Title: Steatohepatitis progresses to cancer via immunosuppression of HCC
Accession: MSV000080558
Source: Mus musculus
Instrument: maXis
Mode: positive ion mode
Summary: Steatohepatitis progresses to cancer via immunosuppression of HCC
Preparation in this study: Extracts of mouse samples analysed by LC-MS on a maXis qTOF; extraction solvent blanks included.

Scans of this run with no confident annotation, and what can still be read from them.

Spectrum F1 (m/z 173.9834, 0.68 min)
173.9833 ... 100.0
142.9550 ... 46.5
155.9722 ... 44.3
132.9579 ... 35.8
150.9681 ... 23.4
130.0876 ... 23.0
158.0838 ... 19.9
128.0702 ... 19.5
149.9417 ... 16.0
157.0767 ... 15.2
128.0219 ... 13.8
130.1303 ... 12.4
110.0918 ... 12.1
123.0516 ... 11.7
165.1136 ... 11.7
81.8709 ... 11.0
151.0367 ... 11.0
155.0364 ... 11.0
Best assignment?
Mass differences fit H2O to 155.9722.

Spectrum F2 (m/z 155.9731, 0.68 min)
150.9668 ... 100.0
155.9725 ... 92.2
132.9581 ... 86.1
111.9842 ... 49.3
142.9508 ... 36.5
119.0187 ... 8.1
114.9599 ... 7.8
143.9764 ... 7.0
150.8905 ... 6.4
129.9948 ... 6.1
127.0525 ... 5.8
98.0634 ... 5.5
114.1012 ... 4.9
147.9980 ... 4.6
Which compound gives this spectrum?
Likely inorganic or metal-containing ion.

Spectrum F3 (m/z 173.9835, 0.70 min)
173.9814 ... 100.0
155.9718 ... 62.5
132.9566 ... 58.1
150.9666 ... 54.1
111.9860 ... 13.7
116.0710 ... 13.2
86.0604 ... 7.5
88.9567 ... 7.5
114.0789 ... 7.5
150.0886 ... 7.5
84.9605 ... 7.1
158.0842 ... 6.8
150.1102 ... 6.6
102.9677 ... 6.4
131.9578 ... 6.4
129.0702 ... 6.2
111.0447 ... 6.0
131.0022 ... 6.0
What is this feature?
Mass differences fit H2O to 155.9718.

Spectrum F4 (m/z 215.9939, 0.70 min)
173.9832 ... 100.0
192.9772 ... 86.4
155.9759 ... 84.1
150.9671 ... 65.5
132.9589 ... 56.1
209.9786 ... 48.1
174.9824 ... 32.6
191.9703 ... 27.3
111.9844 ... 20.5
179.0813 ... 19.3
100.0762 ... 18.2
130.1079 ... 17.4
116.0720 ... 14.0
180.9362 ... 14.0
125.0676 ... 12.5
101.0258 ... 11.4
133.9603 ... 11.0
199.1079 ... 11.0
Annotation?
Likely inorganic or metal-containing ion. A better scan would help confirm this.

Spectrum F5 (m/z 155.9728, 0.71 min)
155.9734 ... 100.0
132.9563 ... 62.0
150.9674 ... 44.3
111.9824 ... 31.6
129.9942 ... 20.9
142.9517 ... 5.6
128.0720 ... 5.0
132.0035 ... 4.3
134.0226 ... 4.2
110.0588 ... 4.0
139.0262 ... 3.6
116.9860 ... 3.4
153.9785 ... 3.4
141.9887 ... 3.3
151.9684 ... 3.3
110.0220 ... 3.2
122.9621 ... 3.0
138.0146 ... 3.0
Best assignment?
Likely inorganic or metal-containing ion.

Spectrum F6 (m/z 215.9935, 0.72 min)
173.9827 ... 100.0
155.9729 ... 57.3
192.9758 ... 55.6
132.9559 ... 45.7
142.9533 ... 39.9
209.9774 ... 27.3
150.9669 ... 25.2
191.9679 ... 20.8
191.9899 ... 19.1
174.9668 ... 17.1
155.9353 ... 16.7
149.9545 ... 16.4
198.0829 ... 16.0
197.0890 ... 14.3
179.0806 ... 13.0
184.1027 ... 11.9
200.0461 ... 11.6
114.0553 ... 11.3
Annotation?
Likely inorganic or metal-containing ion. A better scan would help confirm this.

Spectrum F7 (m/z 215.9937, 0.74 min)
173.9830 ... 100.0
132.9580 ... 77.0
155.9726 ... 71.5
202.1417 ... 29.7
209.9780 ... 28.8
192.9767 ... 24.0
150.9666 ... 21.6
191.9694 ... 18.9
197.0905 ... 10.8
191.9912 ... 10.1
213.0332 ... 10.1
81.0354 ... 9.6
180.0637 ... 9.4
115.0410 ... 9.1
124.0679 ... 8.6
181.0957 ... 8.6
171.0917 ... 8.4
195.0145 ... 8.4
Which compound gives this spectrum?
Likely inorganic or metal-containing ion. A better scan would help confirm this.

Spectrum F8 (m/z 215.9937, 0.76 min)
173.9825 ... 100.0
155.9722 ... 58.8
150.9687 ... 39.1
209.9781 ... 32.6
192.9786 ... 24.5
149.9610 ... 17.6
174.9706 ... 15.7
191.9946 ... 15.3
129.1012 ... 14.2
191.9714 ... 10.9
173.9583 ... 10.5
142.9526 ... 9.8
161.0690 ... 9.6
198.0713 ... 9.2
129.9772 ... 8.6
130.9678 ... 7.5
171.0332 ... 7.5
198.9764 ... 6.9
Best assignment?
Likely inorganic or metal-containing ion. A better scan would help confirm this.

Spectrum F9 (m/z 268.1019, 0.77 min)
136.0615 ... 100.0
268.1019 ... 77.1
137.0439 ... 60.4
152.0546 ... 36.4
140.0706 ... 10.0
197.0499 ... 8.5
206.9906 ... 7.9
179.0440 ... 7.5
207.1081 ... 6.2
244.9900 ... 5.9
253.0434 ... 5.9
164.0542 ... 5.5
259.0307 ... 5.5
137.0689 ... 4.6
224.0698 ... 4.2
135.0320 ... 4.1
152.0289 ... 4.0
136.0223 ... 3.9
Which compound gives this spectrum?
Ion C10H14N5O4+, likely [M+H]+ of C10H13N5O4; structure open. A better scan would help confirm this.
Structure candidates for C10H13N5O4 [M+H]+, most likely first: 2'-Deoxyguanosine, N=c1nc(O)c2ncn(C3CC(O)C(CO)O3)c2[nH]1 0.24 | Nc1nc(=O)c2ncn(C3OC(CO)CC3O)c2[nH]1 0.10 | Oxetanocin G, N=c1nc(O)c2ncn(C3OC(CO)C3CO)c2[nH]1 0.07 | other 0.59
Peak assignments: m/z 268.1019 C10H14N5O4+ (precursor) | m/z 179.0440 C8H7N2O3+ (loss of C2H7N3O) | m/z 140.0706 C7H10NO2+ (loss of C3H4N4O2) | m/z 136.0615 C5H6N5+ (loss of C5H8O4)

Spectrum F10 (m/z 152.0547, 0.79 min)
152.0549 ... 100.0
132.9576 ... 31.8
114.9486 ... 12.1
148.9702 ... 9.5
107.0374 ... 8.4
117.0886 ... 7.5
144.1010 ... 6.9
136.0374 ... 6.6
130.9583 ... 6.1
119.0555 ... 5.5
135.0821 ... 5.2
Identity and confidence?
Ion formula probably C4H10NO5+. A better scan would help confirm this.

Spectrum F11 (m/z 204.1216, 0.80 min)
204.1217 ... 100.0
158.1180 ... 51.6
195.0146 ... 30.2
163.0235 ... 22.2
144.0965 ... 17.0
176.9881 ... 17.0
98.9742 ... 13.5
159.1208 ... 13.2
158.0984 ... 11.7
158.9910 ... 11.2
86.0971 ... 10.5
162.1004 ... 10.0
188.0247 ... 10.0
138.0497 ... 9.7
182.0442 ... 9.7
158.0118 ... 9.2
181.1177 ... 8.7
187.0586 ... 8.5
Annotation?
Ion formula probably C9H18NO4+. A better scan would help confirm this.

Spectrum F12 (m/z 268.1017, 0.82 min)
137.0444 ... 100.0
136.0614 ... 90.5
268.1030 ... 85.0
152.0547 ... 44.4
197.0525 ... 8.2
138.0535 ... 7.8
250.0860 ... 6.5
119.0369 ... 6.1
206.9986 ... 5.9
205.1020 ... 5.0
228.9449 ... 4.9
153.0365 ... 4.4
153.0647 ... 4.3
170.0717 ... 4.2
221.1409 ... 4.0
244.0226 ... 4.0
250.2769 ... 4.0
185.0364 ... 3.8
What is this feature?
Ion C10H14N5O4+, likely [M+H]+ of C10H13N5O4; structure open. A better scan would help confirm this.
Structure candidates for C10H13N5O4 [M+H]+, most likely first: Adenosine, Nc1ncnc2c1ncn2C1OC(CO)C(O)C1O 0.23 | 2-(hydroxymethyl)-5-(2-imino-1H-purin-9-yl)oxolane-3,4-diol, N=c1nc2c(c[nH]1)ncn2C1OC(CO)C(O)C1O 0.03 | other 0.74
Peak assignments: m/z 268.1030 C10H14N5O4+ (precursor) | m/z 153.0647 C7H9N2O2+ (loss of C3H5N3O2) | m/z 138.0535 C7H8NO2+ (loss of C3H6N4O2) | m/z 137.0444 C5H5N4O+ (loss of C5H9NO3) | m/z 136.0614 C5H6N5+ (loss of C5H8O4)

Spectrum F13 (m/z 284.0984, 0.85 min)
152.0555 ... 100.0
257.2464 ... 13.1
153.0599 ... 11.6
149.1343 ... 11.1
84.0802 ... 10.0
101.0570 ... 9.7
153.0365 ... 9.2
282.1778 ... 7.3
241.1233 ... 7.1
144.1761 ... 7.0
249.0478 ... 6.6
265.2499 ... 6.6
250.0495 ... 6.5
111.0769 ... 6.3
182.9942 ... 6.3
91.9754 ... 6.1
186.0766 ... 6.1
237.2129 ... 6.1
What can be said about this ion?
Ion C10H14N5O5+, likely [M+H]+ of C10H13N5O5; structure open.
Structure candidates for C10H13N5O5 [M+H]+, most likely first: Guanosine, Nc1nc2c(ncn2C2OC(CO)C(O)C2O)c(=O)[nH]1 0.26 | other 0.74
Peak assignments: m/z 186.0766 C9H8N5+ (loss of CH6O5) | m/z 152.0555 C5H6N5O+ (loss of C5H8O4) | m/z 84.0802 C5H10N+

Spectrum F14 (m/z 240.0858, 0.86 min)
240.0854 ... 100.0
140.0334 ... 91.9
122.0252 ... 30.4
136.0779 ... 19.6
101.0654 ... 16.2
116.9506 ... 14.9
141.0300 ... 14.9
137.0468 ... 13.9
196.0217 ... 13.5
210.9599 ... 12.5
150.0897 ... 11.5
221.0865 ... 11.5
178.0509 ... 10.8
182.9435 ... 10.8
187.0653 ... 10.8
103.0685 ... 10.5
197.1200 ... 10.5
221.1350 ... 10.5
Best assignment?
Ion formula probably C11H14NO5+.

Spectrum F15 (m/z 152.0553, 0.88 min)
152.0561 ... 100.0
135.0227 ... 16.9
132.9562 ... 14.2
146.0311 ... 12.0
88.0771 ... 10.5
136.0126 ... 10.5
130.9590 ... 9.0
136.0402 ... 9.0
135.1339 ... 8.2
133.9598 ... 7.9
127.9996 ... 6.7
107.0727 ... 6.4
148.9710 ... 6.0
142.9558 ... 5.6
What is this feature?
Ion formula probably C5H6N5O+. A better scan would help confirm this.

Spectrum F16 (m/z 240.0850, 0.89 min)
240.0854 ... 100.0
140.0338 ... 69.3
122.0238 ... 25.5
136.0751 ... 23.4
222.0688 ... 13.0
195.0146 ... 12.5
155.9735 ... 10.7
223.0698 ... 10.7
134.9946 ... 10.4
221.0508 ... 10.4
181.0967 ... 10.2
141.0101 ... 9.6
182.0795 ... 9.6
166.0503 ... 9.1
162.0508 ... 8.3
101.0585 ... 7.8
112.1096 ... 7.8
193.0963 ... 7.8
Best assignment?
Ion C11H14NO5+, likely [M+H]+ of C11H13NO5; structure open. A better scan would help confirm this.
Peak assignments: m/z 240.0854 C11H14NO5+ (precursor) | m/z 182.0795 C9H12NO3+ (loss of C2H2O2) | m/z 140.0338 C6H6NO3+ (loss of C5H8O2) | m/z 136.0751 C8H10NO+ (loss of C3H4O4) | m/z 122.0238 C6H4NO2+ (loss of C5H10O3) | m/z 101.0585 C5H9O2+ (loss of C6H5NO3)

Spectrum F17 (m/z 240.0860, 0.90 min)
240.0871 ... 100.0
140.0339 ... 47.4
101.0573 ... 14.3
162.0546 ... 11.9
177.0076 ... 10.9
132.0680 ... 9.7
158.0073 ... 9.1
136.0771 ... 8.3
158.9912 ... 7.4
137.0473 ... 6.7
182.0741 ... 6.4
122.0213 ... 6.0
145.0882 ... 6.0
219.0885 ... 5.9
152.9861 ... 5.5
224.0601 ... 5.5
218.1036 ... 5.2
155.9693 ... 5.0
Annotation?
Fragments with one fitting formula: 140.0339 C6H6NO3+.

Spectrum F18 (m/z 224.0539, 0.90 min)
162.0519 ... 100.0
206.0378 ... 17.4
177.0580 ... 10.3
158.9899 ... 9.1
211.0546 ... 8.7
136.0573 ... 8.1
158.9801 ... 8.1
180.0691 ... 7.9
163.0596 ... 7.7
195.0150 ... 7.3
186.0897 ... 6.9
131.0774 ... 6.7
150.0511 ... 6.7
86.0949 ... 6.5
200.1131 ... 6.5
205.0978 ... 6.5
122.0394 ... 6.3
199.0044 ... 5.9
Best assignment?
The ion is C10H10NO5+. A better scan would help confirm this.

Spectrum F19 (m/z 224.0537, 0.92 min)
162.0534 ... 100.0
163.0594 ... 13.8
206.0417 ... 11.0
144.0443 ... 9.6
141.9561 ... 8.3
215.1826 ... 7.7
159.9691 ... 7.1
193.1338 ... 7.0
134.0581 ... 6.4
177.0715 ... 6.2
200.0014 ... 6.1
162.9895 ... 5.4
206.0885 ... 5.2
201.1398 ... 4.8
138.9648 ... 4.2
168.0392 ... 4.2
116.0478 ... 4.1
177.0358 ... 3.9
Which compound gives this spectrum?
Ion C10H10NO5+, likely [M+H]+ of C10H9NO5; structure open. A better scan would help confirm this.
Structure candidates for C10H9NO5 [M+H]+, most likely first: 2,3-dihydro-3,5-dihydroxy-2-oxo-3-indoleacetic acid, O=C(O)CC1(O)C(=O)Nc2ccc(O)cc21 0.32 | 3-(2-carboxyethanimidoyl)-2-hydroxybenzoic acid, N=C(CC(=O)O)c1cccc(C(=O)O)c1O 0.03 | other 0.65
Peak assignments: m/z 162.0534 C9H8NO2+ (loss of CH2O3) | m/z 144.0443 C9H6NO+ (loss of CH4O4) | m/z 116.0478 C8H6N+ (loss of C2H4O5)

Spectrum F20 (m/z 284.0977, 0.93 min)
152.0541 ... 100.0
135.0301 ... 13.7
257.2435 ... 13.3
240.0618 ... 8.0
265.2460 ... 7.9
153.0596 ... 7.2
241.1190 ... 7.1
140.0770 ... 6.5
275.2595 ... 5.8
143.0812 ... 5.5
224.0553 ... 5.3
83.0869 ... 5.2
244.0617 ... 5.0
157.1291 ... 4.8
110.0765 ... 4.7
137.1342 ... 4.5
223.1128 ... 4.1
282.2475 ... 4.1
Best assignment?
Ion C10H14N5O5+, likely [M+H]+ of C10H13N5O5; structure open.
Peak assignments: m/z 152.0541 C4H10NO5+ (loss of C6H4N4) | m/z 143.0812 C6H11N2O2+ (loss of C4H3N3O3) | m/z 135.0301 C5H3N4O+ (loss of C5H11NO4)

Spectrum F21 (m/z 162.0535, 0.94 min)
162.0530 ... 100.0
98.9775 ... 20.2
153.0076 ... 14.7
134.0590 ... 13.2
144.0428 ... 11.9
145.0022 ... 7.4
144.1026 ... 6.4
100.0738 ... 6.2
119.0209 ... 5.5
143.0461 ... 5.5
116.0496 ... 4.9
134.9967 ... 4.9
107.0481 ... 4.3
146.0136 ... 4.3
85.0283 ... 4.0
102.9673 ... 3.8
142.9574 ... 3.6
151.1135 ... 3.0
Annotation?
Ion formula probably C9H8NO2+. A better scan would help confirm this.

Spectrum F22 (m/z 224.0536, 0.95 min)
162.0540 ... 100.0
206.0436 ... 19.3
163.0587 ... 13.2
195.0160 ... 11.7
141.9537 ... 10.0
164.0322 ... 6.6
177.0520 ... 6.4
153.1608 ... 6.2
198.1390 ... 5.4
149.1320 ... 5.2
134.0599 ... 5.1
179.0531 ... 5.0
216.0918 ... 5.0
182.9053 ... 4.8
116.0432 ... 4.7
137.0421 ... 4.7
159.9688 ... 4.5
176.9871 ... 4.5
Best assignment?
Ion C10H10NO5+, likely [M+H]+ of C10H9NO5; structure open. A better scan would help confirm this.
Structure candidates for C10H9NO5 [M+H]+, most likely first: 2,3-dihydro-3,5-dihydroxy-2-oxo-3-indoleacetic acid, O=C(O)CC1(O)C(=O)Nc2ccc(O)cc21 0.32 | 3-(2-carboxyethanimidoyl)-2-hydroxybenzoic acid, N=C(CC(=O)O)c1cccc(C(=O)O)c1O 0.03 | other 0.65
Peak assignments: m/z 206.0436 C10H8NO4+ (loss of H2O) | m/z 195.0160 C8H5NO5+• | m/z 164.0322 C8H6NO3+ (loss of C2H4O2) | m/z 162.0540 C9H8NO2+ (loss of CH2O3) | m/z 134.0599 C8H8NO+ (loss of C2H2O4)

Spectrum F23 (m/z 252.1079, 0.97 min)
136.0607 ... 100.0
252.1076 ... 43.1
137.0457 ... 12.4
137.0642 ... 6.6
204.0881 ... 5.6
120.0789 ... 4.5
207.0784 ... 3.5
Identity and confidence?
Ion C10H14N5O3+, likely [M+H]+ of C10H13N5O3; structure open. A better scan would help confirm this.
Structure candidates for C10H13N5O3 [M+H]+, most likely first: Oxetanocin A, Nc1ncnc2c1ncn2C1OC(CO)C1CO 0.06 | cordycepin, Nc1ncnc2c1ncn2C1OC(CO)CC1O 0.04 | Nc1ncnc2c1ncn2C1OCC(CO)C1O 0.03 | Deoxyadenosine, Nc1ncnc2c1ncn2C1CC(O)C(CO)O1 0.03 | 5-(6-aminopurin-9-yl)-4-(hydroxymethyl)oxolan-3-ol, Nc1ncnc2c1ncn2C1OCC(O)C1CO 0.03 | other 0.81
Peak assignments: m/z 252.1076 C10H14N5O3+ (precursor) | m/z 137.0457 C5H5N4O+ (loss of C5H9NO2) | m/z 136.0607 C5H6N5+ (loss of C5H8O3)

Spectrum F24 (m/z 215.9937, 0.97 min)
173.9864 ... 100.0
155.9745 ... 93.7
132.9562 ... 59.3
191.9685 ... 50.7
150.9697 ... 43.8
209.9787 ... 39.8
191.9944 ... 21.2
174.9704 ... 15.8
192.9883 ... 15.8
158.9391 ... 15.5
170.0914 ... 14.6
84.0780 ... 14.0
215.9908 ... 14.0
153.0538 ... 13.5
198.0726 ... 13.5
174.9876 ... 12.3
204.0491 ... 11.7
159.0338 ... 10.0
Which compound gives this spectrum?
Likely inorganic or metal-containing ion. A better scan would help confirm this.

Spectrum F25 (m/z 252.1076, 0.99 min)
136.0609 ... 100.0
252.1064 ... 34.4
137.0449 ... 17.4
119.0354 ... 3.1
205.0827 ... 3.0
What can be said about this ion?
[M+H]+ of C10H13N5O3; best candidate, uncertain: Deoxyadenosine, Nc1ncnc2c1ncn2C1CC(O)C(CO)O1.
Structure candidates for C10H13N5O3 [M+H]+, most likely first: Deoxyadenosine, Nc1ncnc2c1ncn2C1CC(O)C(CO)O1 0.57 | 5'-deoxyadenosine, CC1OC(n2cnc3c(N)ncnc32)C(O)C1O 0.04 | cordycepin, Nc1ncnc2c1ncn2C1OC(CO)CC1O 0.04 | other 0.35
Peak assignments: m/z 252.1064 C10H14N5O3+ (precursor) | m/z 137.0449 C5H5N4O+ (loss of C5H9NO2) | m/z 136.0609 C5H6N5+ (loss of C5H8O3)
